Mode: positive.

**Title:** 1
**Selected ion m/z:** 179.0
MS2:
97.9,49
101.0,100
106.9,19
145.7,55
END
Tentative composition C9H7O2S+. It comes off at 85 s.

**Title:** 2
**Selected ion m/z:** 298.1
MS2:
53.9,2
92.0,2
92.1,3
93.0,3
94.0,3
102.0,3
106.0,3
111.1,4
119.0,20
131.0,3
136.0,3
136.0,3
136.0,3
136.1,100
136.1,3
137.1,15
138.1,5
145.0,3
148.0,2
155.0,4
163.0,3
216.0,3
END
Likely 5'-methylthioadenosine, CSCC1OC(n2cnc3c(N)ncnc32)C(O)C1O (C11H15N5O3S, [M+H]+). Estimated probability 0.71. It comes off at 161 s.
Chance of each structure for C11H15N5O3S [M+H]+: 5'-methylthioadenosine, CSCC1OC(n2cnc3c(N)ncnc32)C(O)C1O: 71% | other: 29%

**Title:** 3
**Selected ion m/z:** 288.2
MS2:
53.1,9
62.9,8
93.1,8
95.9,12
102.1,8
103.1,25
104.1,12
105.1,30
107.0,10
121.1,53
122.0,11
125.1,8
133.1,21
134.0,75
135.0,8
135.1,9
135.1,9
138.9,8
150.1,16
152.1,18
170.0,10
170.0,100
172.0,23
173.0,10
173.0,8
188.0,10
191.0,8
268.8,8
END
Ion formula C17H22NO3+; adduct and structure open. This scan alone may not settle the call. It comes off at 172 s.

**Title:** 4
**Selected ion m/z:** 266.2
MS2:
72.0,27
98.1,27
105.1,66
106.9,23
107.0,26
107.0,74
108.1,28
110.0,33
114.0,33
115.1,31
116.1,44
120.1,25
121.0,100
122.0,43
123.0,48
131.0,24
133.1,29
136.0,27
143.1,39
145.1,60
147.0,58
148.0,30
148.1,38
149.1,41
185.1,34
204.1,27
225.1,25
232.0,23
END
Tentatively oxprenolol, C=CCOc1ccccc1OCC(O)CNC(C)C (C15H23NO3, [M+H]+). Estimated probability 0.61. It comes off at 205 s.
Chance of each structure for C15H23NO3 [M+H]+: oxprenolol, C=CCOc1ccccc1OCC(O)CNC(C)C: 61% | other: 39%

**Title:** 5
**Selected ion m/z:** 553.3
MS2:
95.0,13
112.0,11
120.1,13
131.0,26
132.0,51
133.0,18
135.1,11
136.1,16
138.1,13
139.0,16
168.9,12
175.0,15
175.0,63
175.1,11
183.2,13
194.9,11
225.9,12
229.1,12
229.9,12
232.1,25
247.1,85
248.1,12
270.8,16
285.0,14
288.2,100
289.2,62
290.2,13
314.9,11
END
Tentatively oxprenolol, C=CCOc1ccccc1OCC(O)CNC(C)C (C15H23NO3, [2M+Na]+). This ion alone may not settle the call. Estimated probability 0.54. It comes off at 208 s.

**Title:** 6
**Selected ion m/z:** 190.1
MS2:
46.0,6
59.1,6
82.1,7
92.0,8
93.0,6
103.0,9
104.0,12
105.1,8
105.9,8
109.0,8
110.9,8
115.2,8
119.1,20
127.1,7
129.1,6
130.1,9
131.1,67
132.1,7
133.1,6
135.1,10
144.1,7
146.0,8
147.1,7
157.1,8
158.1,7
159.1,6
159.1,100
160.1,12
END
C11H16N3+; most likely C11H15N3 as [M+H]+. No structure assigned. Estimated probability 0.82. It comes off at 241 s.
Chance of each structure for C11H15N3 [M+H]+: 3-(1H-benzimidazol-2-yl)-N-methylpropan-1-amine, CNCCCc1nc2ccccc2[nH]1: 14% | 1-(1H-indazol-5-yl)-N-methylpropan-2-amine, CNC(C)Cc1ccc2[nH]ncc2c1: 5% | other: 81%

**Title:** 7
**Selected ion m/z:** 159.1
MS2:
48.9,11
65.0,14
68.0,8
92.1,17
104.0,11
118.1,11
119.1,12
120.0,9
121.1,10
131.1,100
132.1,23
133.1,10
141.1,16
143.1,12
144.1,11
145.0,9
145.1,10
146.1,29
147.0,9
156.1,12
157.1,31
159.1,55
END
Ion formula C10H11N2+; adduct and structure open. It comes off at 242 s.

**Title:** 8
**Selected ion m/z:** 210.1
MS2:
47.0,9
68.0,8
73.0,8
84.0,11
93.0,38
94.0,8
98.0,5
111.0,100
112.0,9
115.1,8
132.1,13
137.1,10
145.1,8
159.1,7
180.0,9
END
Likely Propoxur, CNC(=O)Oc1ccccc1OC(C)C (C11H15NO3, [M+H]+). Likely class: Benzene and substituted derivatives. Estimated probability 0.84. It comes off at 247 s.
Chance of each structure for C11H15NO3 [M+H]+: Propoxur, CNC(=O)Oc1ccccc1OC(C)C: 84% | other: 16%

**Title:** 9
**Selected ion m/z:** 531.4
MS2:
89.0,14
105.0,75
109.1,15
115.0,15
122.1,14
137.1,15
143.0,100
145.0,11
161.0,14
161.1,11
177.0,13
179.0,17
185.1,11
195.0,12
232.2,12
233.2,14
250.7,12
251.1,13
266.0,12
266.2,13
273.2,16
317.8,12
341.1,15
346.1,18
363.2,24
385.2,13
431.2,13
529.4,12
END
Tentative composition C30H59O5S+. It comes off at 455 s.

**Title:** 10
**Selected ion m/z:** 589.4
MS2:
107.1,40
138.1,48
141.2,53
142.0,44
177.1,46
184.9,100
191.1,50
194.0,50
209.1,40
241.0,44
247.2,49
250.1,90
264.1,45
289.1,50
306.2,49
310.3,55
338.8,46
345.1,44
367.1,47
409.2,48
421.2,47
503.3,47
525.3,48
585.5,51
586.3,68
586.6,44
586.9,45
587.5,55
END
Tentative composition C33H57N4OS2+. This scan alone may not settle the call. It comes off at 547 s.

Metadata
Instrument: maXis
This injection: extract: methanol; run type: standard; dose: 10 µM
Study: NIH Pharmacologically Active Library
